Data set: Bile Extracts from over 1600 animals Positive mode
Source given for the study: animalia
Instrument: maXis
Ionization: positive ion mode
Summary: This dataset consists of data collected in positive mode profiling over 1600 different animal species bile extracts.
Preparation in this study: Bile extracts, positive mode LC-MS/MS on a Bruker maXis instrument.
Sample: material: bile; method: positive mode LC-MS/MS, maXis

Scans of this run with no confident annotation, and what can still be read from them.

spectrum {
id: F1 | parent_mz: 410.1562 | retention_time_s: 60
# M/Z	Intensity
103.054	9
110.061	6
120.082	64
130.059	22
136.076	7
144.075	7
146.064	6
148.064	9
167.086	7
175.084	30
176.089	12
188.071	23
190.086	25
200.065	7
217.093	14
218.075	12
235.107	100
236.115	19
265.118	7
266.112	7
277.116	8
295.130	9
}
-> Best ion formula, uncertain: C18H24N3O8+. Estimated probability 0.52.
Ranked candidates for C18H23N3O8 [M+H]+: Asp-Phe-Glu, NC(CC(=O)O)C(=O)NC(Cc1ccccc1)C(=O)NC(CCC(=O)O)C(=O)O: 0.17; Phe-Asp-Glu, NC(Cc1ccccc1)C(=O)NC(CC(=O)O)C(=O)NC(CCC(=O)O)C(=O)O: 0.09; none of these: 0.74
Assigned peaks: m/z 295.130 C14H19N2O5+; m/z 265.118 C13H17N2O4+; m/z 236.115 C9H18NO6+; m/z 235.107 C12H15N2O3+; m/z 190.086 C11H12NO2+; m/z 188.071 C11H10NO2+; m/z 167.086 C13H11+; m/z 136.076 C8H10NO+; m/z 120.082 C8H10N+; m/z 110.061 C6H8NO+; m/z 103.054 C8H7+

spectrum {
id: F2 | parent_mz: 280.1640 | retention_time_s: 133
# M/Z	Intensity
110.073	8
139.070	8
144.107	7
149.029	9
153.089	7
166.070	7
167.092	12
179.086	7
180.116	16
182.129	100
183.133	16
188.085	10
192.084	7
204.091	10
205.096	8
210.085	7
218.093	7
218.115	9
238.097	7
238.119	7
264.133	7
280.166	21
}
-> Tentative formulas, best first: C14H22N3O3+ (55% of fragment height).

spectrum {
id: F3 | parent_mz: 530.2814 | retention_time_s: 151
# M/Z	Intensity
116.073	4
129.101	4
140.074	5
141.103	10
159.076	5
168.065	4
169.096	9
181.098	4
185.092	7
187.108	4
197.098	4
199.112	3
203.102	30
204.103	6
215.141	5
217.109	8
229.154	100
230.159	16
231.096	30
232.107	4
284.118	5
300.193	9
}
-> C23H40N5O9+; most likely C23H39N5O9 as [M+H]+. No structure assigned. Estimated probability 0.90.
Assigned peaks: m/z 300.193 C14H26N3O4+; m/z 284.118 C19H14N3+; m/z 231.096 C4H15N4O7+; m/z 229.154 C11H21N2O3+; m/z 215.141 C10H19N2O3+; m/z 203.102 C8H15N2O4+; m/z 185.092 C8H13N2O3+; m/z 181.098 C9H13N2O2+; m/z 168.065 C8H10NO3+; m/z 159.076 C6H11N2O3+; m/z 141.103 C7H13N2O+
